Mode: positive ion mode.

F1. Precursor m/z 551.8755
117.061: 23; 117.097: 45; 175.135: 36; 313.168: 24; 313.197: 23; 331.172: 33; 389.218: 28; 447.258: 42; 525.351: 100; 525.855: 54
Unknown. tR 7.7 min.

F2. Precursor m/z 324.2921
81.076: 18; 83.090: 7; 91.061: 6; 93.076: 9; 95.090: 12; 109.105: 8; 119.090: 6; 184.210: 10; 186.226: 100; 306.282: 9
Ion formula C20H38NO2+; adduct and structure open. Some main peaks are unassigned, so the spectrum may be mixed. tR 7.5 min.

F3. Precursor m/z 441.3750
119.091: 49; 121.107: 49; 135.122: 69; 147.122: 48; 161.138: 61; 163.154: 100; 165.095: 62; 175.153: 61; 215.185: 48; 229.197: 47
Ion formula C30H49O2+; adduct and structure open. Some main peaks are unassigned, so the spectrum may be mixed. tR 7.6 min.

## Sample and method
Sample origin: Mus musculus
Instrument: impact
Study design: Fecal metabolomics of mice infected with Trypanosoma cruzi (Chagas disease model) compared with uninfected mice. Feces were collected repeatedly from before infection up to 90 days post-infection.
Run details: time: day 21 post-infection; latitude and longitude as deposited: 32.84 N, 117.26 W; treatment: uninfected control; health: healthy; material: feces; infection phase: post; method: LC-MS C18 positive ESI, maXis Impact; extract: 50% methanol
Repository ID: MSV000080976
